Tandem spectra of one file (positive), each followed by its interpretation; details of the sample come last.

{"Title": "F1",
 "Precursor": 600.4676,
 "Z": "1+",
 "ms2": {"89.060": [100, "C4H9O2+"], "133.086": [75, "C6H13O3+"], "177.112": [26, "C8H17O4+"], "85.101": [21, "C6H13+"], "415.253": [15, "C18H39O10+ (C12H27N lost)"], "221.138": [6, "C10H21O5+"], "327.200": 5, "91.054": [5, "C7H7+"], "544.944": 4, "87.044": 4}}
Assignment: [M+NH4]+ of C30H62O10; probably Polidocanol, CCCCCCCCCCCCOCCOCCOCCOCCOCCOCCOCCOCCOCCO or a near isomer. Class: Organooxygen compounds. (p = 0.85). tR 10.8 min.
Structure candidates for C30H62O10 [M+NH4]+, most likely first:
- Polidocanol, CCCCCCCCCCCCOCCOCCOCCOCCOCCOCCOCCOCCOCCO: 85%
- none of these: 15%

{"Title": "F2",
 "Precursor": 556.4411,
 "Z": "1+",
 "ms2": {"89.060": [100, "C4H9O2+"], "133.086": [68, "C6H13O3+"], "85.101": [31, "C6H13+"], "371.228": [26, "C16H35O9+ (C12H27N lost)"], "177.112": [25, "C8H17O4+"], "283.176": [7, "C12H27O7+"], "87.044": [6, "C4H7O2+"], "141.164": [4, "C10H21+"], "327.200": 4, "97.101": 3}}
Assignment: Tentatively Octaethylene glycol monododecyl ether, CCCCCCCCCCCCOCCOCCOCCOCCOCCOCCOCCOCCO or a related isomer (C28H58O9, [M+NH4]+). Class: Organooxygen compounds. (p = 0.56). tR 10.8 min.
Structure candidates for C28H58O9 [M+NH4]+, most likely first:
- Octaethylene glycol monododecyl ether, CCCCCCCCCCCCOCCOCCOCCOCCOCCOCCOCCOCCO: 56%
- none of these: 44%

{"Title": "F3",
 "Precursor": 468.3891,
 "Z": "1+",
 "ms2": {"89.060": 100, "133.086": 59, "85.101": [51, "C6H13+"], "283.175": [42, "C12H27O7+ (C12H27N lost)"], "177.112": 22, "195.123": [16, "C8H19O5+"], "117.091": [8, "C6H13O2+"], "153.091": [7, "C9H13O2+"], "141.164": [7, "C10H21+"], "99.117": [6, "C7H15+"]}}
Assignment: Ion C24H54NO7+, likely [M+NH4]+ of C24H50O7; structure open. Class: Organooxygen compounds. (p = 0.81). tR 10.9 min.
Structure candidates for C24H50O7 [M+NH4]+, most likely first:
- Hexaethylene glycol monododecyl ether, CCCCCCCCCCCCOCCOCCOCCOCCOCCOCCO: 38%
- CCCCCCCCCCC(C)OCCOCCOCCOCCOCCOCCO (in silico): 5%
- none of these: 57%

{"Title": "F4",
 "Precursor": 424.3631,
 "ms2": {"89.060": 100, "133.086": 72, "239.149": [56, "C10H23O6+ (C12H27N lost)"], "85.101": [37, "C6H13+"], "151.096": [14, "C6H15O4+"], "103.075": [8, "C5H11O2+"], "177.112": 8, "117.091": [6, "C6H13O2+"], "141.164": [6, "C10H21+"], "99.116": [4, "C7H15+"]}}
Assignment: [M+NH4]+ of C22H46O6; probably Laureth-5, CCCCCCCCCCCCOCCOCCOCCOCCOCCO or a near isomer. Class: Organooxygen compounds. (p = 0.80). tR 10.9 min.
Structure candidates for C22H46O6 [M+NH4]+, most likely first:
- Laureth-5, CCCCCCCCCCCCOCCOCCOCCOCCOCCO: 80%
- none of these: 20%

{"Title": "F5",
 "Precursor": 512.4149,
 "ms2": {"170.118": [100, "C9H16NO2+"], "142.159": 74, "172.133": [32, "C9H18NO2+"], "85.101": [30, "C6H13+"], "202.144": [25, "C10H20NO3+"], "89.060": [22, "C4H9O2+"], "133.086": [21, "C6H13O3+"], "279.232": [16, "C18H31O2+"], "125.096": [15, "C8H13O+"], "311.258": 14}}
Assignment: Ion formula C26H58NO8+; adduct and structure open. Class: Organooxygen compounds. A better scan would help confirm this. (p = 0.97). tR 10.9 min.

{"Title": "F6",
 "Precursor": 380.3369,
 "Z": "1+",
 "ms2": {"89.060": 100, "195.123": [74, "C8H19O5+ (C12H27N lost)"], "85.101": [56, "C6H13+"], "133.086": 34, "107.070": [14, "C4H11O3+"], "117.091": [14, "C6H13O2+"], "223.154": [12, "C10H23O5+ (C10H23N lost)"], "363.311": [11, "C20H43O5+ (NH3 lost)"], "147.102": [11, "C7H15O3+"], "177.112": 8}}
Assignment: [M+NH4]+ of C20H42O5; probably 3,6,9,12-Tetraoxatetracosan-1-ol, CCCCCCCCCCCCOCCOCCOCCOCCO or a near isomer. Class: Organooxygen compounds. (p = 0.81). tR 10.9 min.
Structure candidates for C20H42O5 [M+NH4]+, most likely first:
- 3,6,9,12-Tetraoxatetracosan-1-ol, CCCCCCCCCCCCOCCOCCOCCOCCO: 81%
- 2-[2-[2-[2-(3-methylundecoxy)ethoxy]ethoxy]ethoxy]ethanol, CCCCCCCCC(C)CCOCCOCCOCCOCCO: 6%
- none of these: 13%

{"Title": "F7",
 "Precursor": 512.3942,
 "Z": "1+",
 "ms2": {"89.060": 100, "170.118": [67, "C9H16NO2+"], "133.086": 50, "172.133": [47, "C9H18NO2+"], "142.159": [20, "C9H20N+"], "202.144": [20, "C10H20NO3+"], "85.101": [18, "C6H13+"], "177.112": 16, "140.107": [15, "C8H14NO+"], "279.232": [13, "C18H31O2+"]}}
Assignment: Ion formula probably C29H54NO6+. (p = 0.75). tR 10.9 min.

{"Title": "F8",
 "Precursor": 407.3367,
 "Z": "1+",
 "ms2": {"89.060": 100, "133.086": 46, "85.101": [26, "C6H13+"], "95.085": [10, "C7H11+"], "326.241": 10, "239.149": [8, "C10H23O6+ (C12H24 lost)"], "81.070": [7, "C6H9+"], "366.299": 6, "177.112": 6, "97.101": [6, "C7H13+"]}}
Assignment: [M+H]+ of C22H46O6; probably Laureth-5, CCCCCCCCCCCCOCCOCCOCCOCCOCCO or a near isomer. Class: Organooxygen compounds. (p = 0.70). tR 10.9 min.
Structure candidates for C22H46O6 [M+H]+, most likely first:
- Laureth-5, CCCCCCCCCCCCOCCOCCOCCOCCOCCO: 70%
- CCCCCCCCC(C)CCOCCOCCOCCOCCOCCO: 4%
- CCCCCCC(C)CCCCOCCOCCOCCOCCOCCO: 3%
- none of these: 23%

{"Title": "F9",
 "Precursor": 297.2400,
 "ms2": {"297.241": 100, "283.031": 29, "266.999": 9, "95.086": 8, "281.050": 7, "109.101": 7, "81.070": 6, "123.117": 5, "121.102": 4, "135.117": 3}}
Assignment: Low-mass fragments fit 95.086 C7H11+, 81.070 C6H9+. tR 10.9 min.

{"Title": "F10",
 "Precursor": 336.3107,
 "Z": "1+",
 "ms2": {"89.060": 100, "151.096": [66, "C6H15O4+ (C12H27N lost)"], "133.086": 31, "85.101": [20, "C6H13+"], "319.284": [18, "C18H39O4+ (NH3 lost)"], "107.070": [7, "C4H11O3+"], "97.101": 3, "257.247": 2}}
Assignment: [M+NH4]+ of C18H38O4; probably Triethylene Glycol Monododecyl Ether, CCCCCCCCCCCCOCCOCCOCCO or a near isomer. Class: Organooxygen compounds. (p = 0.72). tR 10.9 min.
Structure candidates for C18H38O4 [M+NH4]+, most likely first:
- Triethylene Glycol Monododecyl Ether, CCCCCCCCCCCCOCCOCCOCCO: 72%
- 2-[2-[2-(10-methylundecoxy)ethoxy]ethoxy]ethanol, CC(C)CCCCCCCCCOCCOCCOCCO: 6%
- 2-[2-[2-(3-methylundecoxy)ethoxy]ethoxy]ethanol, CCCCCCCCC(C)CCOCCOCCOCCO: 5%
- 2-[2-[2-(9-methylundecoxy)ethoxy]ethoxy]ethanol, CCC(C)CCCCCCCCOCCOCCOCCO: 4%
- 2-[2-[2-(5-methylundecoxy)ethoxy]ethoxy]ethanol, CCCCCCC(C)CCCCOCCOCCOCCO: 3%
- none of these: 10%

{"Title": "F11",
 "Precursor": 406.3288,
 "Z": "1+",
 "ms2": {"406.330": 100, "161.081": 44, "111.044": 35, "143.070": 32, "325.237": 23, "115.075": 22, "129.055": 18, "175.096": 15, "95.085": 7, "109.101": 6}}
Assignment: Low-mass fragments fit 161.081 C7H13O4+, 143.070 C7H11O3+, 129.055 C6H9O3+, 115.075 C6H11O2+, 111.044 C6H7O2+, 109.101 C8H13+, 95.085 C7H11+. tR 11.0 min.

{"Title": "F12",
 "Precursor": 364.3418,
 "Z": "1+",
 "ms2": {"89.060": 100, "133.086": 30, "151.097": [24, "C6H15O4+"], "85.101": [23, "C6H13+"], "90.063": 18, "103.039": [14, "C4H7O3+"], "97.065": [13, "C6H9O+"], "109.101": [12, "C8H13+"], "107.071": [12, "C4H11O3+"], "268.177": 11}}
Assignment: Tentatively 2-[2-(2-tetradecoxyethoxy)ethoxy]ethanol, CCCCCCCCCCCCCCOCCOCCOCCO or a related isomer (C20H42O4, [M+NH4]+). Class: Organooxygen compounds. (p = 0.52). tR 11.0 min.
Structure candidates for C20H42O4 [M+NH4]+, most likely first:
- 2-[2-(2-tetradecoxyethoxy)ethoxy]ethanol, CCCCCCCCCCCCCCOCCOCCOCCO: 47%
- none of these: 53%

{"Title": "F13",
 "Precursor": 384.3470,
 "ms2": {"335.294": [100, "C22H39O2+ (CH7NO lost)"], "95.086": [57, "C7H11+"], "352.321": [53, "C22H42NO2+ (CH4O lost)"], "109.101": [47, "C8H13+"], "81.070": [42, "C6H9+"], "83.086": [33, "C6H11+"], "149.133": [25, "C11H17+"], "228.195": [25, "C13H26NO2+ (C10H20O lost)"], "97.101": [22, "C7H13+"], "123.117": [21, "C9H15+"]}}
Assignment: Ion C23H46NO3+, likely [M+H]+ of C23H45NO3; structure open. (p = 0.73). tR 11.0 min.

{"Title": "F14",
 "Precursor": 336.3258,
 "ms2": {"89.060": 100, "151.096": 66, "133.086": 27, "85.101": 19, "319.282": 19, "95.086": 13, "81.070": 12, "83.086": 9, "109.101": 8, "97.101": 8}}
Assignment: Ion formula C22H42NO+; adduct and structure open. May be an in-source fragment. Some main peaks are unassigned, so the spectrum may be mixed. tR 11.0 min.

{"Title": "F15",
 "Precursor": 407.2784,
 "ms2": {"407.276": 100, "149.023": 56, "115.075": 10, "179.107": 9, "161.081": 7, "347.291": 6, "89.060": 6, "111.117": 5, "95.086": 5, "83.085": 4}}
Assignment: Tentative formulas, best first: C24H39O5+ (80% of fragment height). Low-mass fragments fit 161.081 C7H13O4+, 115.075 C6H11O2+, 111.117 C8H15+, 95.086 C7H11+, 89.060 C4H9O2+, 83.085 C6H11+. tR 11.0 min.

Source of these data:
Source given for the study: environmental samples
Instrument: Q Exactive
Sample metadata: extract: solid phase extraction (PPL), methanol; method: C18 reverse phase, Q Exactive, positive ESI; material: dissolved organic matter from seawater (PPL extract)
Data set: Lab ETNP 2017 and 2018
